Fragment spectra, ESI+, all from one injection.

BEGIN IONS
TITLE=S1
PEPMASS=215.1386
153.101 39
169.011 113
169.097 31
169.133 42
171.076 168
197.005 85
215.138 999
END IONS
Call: Tentatively 1-(diethylcarbamoyl)pyrrolidine-2-carboxylic acid, CCN(CC)C(=O)N1CCCC1C(=O)O (C10H18N2O3, [M+H]+). Class: Carboxylic acids and derivatives. A better scan would help confirm this. RT 2.8 min.
Candidates for C10H18N2O3 [M+H]+, with the chance of each: 1-(diethylcarbamoyl)pyrrolidine-2-carboxylic acid, CCN(CC)C(=O)N1CCCC1C(=O)O 0.59 | none of these 0.41
Fragment ions: 153.101: C8H13N2O+ (C2H6O2 lost) | 169.097: C8H13N2O2+ (C2H6O lost) | 169.133: C9H17N2O+ (CH2O2 lost) | 171.076: C7H11N2O3+ (C3H8 lost) | 215.138: C10H19N2O3+ (precursor)

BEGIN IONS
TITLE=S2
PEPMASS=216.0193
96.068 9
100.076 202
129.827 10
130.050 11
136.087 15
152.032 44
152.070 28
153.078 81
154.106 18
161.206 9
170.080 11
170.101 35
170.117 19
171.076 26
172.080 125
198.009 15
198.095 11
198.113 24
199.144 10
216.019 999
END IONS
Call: Formula: undetermined. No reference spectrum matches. RT 2.8 min.

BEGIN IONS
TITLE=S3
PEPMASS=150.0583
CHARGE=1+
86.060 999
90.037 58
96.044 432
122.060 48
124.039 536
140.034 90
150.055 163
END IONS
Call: Ion C5H12NO2S+, likely [M+H]+ of C5H11NO2S; structure open. A better scan would help confirm this. RT 3.0 min.
Fragment ions: 86.060: C4H8NO+ (CH4OS lost) | 90.037: C3H8NS+ (C2H4O2 lost) | 96.044: C5H6NO+ (H6OS lost)

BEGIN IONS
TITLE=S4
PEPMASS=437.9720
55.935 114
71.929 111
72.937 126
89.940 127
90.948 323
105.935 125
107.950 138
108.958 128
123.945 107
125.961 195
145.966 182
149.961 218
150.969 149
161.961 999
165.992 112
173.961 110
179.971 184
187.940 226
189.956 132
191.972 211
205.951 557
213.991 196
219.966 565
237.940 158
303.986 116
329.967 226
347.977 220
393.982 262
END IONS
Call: Reads as inorganic or metal-containing ion. RT 2.8 min.

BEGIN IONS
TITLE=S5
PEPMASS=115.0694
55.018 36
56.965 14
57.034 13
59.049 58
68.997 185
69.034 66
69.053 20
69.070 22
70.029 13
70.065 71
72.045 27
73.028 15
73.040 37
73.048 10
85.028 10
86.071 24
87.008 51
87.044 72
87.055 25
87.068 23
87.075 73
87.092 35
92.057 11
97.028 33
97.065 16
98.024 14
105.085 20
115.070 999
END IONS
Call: Composition C4H8N3O+; not identified further. What was isolated is the M+1 isotope of that ion. RT 2.9 min.

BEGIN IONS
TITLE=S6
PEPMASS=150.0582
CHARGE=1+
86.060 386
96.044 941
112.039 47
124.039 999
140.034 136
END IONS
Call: Ion C5H12NO2S+, likely [M+H]+ of C5H11NO2S; structure open. A better scan would help confirm this. RT 2.9 min.
Fragment ions: 86.060: C4H8NO+ (CH4OS lost) | 96.044: C5H6NO+ (H6OS lost)

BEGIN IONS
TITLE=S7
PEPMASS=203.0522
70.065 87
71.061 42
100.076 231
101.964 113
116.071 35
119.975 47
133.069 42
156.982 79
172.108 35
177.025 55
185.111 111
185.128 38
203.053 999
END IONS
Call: By mass alone: 71.061 C3H7N2+. Formula: undetermined. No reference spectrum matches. RT 3.1 min.

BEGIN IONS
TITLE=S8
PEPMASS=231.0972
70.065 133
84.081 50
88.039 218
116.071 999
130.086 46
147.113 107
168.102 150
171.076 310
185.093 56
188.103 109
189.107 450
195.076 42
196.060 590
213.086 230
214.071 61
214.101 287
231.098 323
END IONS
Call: [M+H]+ of C9H14N2O5; a weak lead is Aspartyl-proline, NC(CC(=O)O)C(=O)N1CCCC1C(=O)O or something close to it. Class: Carboxylic acids and derivatives. RT 2.8 min.
Candidates for C9H14N2O5 [M+H]+, with the chance of each: Aspartyl-proline, NC(CC(=O)O)C(=O)N1CCCC1C(=O)O 0.59 | none of these 0.41
Fragment ions: 70.065: C4H8N+ | 84.081: C5H10N+ | 88.039: C3H6NO2+ | 116.071: C5H10NO2+ | 130.086: C6H12NO2+ | 147.113: C6H15N2O2+ (C3O3 lost) | 171.076: C7H11N2O3+ (C2H4O2 lost) | 185.093: C8H13N2O3+ (CH2O2 lost) | 195.076: C9H11N2O3+ (2 H2O lost) | 196.060: C9H10NO4+ (H2O + NH3 lost) | 213.086: C9H13N2O4+ (H2O lost) | 214.071: C9H12NO5+ (NH3 lost) | 231.098: C9H15N2O5+ (precursor)

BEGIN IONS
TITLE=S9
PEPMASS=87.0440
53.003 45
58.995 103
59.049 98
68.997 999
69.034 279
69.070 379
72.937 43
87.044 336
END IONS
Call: Ion C4H7O2+, likely [M+H]+ of C4H6O2; structure open. RT 2.9 min.

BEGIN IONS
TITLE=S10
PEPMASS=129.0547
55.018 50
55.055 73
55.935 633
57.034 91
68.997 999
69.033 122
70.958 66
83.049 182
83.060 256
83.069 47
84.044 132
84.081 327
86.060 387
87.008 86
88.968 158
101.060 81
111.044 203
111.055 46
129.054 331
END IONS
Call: Losses from the precursor: H2O to 111.044, CH2O2 to 83.049, C2H4O2 to 69.033. By mass alone: 111.044 C6H7O2+, 101.060 C5H9O2+, 87.008 C3H3O3+, 84.044 C4H6NO+, 83.060 C4H7N2+, 83.049 C5H7O+, 69.033 C4H5O+, 57.034 C3H5O+, 55.055 C4H7+. Formula: undetermined. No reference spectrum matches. RT 3.0 min.

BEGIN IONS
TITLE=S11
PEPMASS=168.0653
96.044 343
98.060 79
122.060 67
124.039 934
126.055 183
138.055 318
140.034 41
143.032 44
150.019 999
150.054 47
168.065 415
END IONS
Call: Composition C8H10NO3+; not identified further. RT 2.9 min.
Fragment ions: 96.044: C5H6NO+ (C3H4O2 lost) | 98.060: C5H8NO+ (C3H2O2 lost) | 122.060: C7H8NO+ (CH2O2 lost) | 124.039: C6H6NO2+ (C2H4O lost) | 126.055: C6H8NO2+ (C2H2O lost) | 138.055: C7H8NO2+ (CH2O lost) | 140.034: C6H6NO3+ (C2H4 lost) | 150.054: C8H8NO2+ (H2O lost) | 168.065: C8H10NO3+ (precursor)

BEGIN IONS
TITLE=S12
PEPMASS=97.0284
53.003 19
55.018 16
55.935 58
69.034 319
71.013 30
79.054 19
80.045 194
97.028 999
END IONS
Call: Best ion formula, uncertain: C5H5O2+. RT 3.0 min.
Candidates, with the chance of each: 4-Pyrone, O=c1ccocc1 as [M+H]+ 0.13 | C#CC(=O)C=CO as [M+H]+ (in silico) 0.04 | 1,5-dihydroxypenta-1,4-dien-3-one, O=C(C=CO)C=CO as [M+H-H2O]+ 0.03 | none of these 0.80
Fragment ions: 53.003: C3HO+ (C2H4O lost) | 55.018: C3H3O+ (C2H2O lost) | 69.034: C4H5O+ (CO lost) | 71.013: C3H3O2+ (C2H2 lost) | 97.028: C5H5O2+ (precursor)

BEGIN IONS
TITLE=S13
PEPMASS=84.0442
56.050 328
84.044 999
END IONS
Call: Ion C4H6NO+, likely [M+H]+ of C4H5NO; structure open. RT 2.8 min.
Fragment ions: 56.050: C3H6N+ (CO lost) | 84.044: C4H6NO+ (precursor)

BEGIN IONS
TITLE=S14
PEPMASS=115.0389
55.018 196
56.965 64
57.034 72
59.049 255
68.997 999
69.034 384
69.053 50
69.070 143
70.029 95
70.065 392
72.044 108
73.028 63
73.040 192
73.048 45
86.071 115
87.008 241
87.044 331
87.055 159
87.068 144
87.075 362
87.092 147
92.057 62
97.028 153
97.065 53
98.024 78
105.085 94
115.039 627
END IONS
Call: Losses from the precursor: CO to 87.044, C2H4 to 87.008, CH2O2 to 69.034, C2H6O to 68.997. By mass alone: 97.028 C5H5O2+, 87.044 C4H7O2+, 87.008 C3H3O3+, 73.040 C2H5N2O+, 73.028 C3H5O2+, 70.029 C3H4NO+, 69.034 C4H5O+, 59.049 C3H7O+, 57.034 C3H5O+, 55.018 C3H3O+. Formula: undetermined. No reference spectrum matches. RT 2.8 min.

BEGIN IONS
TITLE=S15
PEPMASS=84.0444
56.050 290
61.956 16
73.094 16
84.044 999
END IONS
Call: Best ion formula, uncertain: C4H6NO+. May be an in-source fragment. RT 3.0 min.
Fragment ions: 56.050: C3H6N+ (CO lost) | 84.044: C4H6NO+ (precursor)

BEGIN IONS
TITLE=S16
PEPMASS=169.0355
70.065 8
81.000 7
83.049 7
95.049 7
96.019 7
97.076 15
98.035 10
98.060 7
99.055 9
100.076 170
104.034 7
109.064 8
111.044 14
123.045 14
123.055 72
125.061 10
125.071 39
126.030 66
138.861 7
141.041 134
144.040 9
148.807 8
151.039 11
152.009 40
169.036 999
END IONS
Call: Composition C5H5N4O3+; not identified further. RT 3.1 min.

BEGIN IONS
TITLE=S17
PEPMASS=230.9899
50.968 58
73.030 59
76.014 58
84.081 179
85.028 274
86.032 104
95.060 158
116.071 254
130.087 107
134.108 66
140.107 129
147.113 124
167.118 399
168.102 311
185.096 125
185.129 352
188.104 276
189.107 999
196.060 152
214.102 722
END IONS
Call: Formula: undetermined. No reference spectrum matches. RT 2.9 min.

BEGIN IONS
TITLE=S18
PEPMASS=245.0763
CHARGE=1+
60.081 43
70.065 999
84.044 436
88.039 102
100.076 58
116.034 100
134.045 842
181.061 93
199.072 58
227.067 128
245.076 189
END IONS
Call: [M+H]+ of C9H12N2O6; a weak lead is PyroGlu-Asp, O=C(O)CC(NC(=O)C1CCC(=O)N1)C(=O)O or something close to it. RT 3.0 min.
Candidates for C9H12N2O6 [M+H]+, with the chance of each: PyroGlu-Asp, O=C(O)CC(NC(=O)C1CCC(=O)N1)C(=O)O 0.63 | none of these 0.37
Fragment ions: 60.081: C3H10N+ | 70.065: C4H8N+ | 84.044: C4H6NO+ | 88.039: C3H6NO2+ | 100.076: C5H10NO+ | 116.034: C4H6NO3+ | 134.045: C4H8NO4+ | 181.061: C8H9N2O3+ (CH2O2 + H2O lost) | 199.072: C8H11N2O4+ (CH2O2 lost) | 227.067: C9H11N2O5+ (H2O lost) | 245.076: C9H13N2O6+ (precursor)

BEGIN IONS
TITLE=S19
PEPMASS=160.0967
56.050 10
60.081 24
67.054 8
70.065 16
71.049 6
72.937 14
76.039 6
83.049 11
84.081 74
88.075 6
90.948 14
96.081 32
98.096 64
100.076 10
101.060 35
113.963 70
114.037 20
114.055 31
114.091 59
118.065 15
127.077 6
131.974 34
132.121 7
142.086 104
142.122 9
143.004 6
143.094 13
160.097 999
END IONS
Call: Ion C7H14NO3+, likely [M+H]+ of C7H13NO3; structure open. RT 2.9 min.
Fragment ions: 56.050: C3H6N+ | 60.081: C3H10N+ | 67.054: C5H7+ (C2H7NO3 lost) | 70.065: C4H8N+ (C3H6O3 lost) | 71.049: C4H7O+ (C3H7NO2 lost) | 76.039: C2H6NO2+ (C5H8O lost) | 83.049: C5H7O+ (C2H7NO2 lost) | 84.081: C5H10N+ (C2H4O3 lost) | 88.075: C4H10NO+ (C3H4O2 lost) | 96.081: C6H10N+ (CH2O2 + H2O lost) | 98.096: C6H12N+ (CH2O3 lost) | 100.076: C5H10NO+ (C2H4O2 lost) | 101.060: C5H9O2+ (C2H5NO lost) | 114.055: C5H8NO2+ (C2H6O lost) | 114.091: C6H12NO+ (CH2O2 lost) | 142.086: C7H12NO2+ (H2O lost) | 160.097: C7H14NO3+ (precursor)

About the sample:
Sample origin: Homo sapiens
Run details: treatment: nonsmokers; material: urine; method: LC-MS/MS positive, data-dependent MS2 setting IE1
Study: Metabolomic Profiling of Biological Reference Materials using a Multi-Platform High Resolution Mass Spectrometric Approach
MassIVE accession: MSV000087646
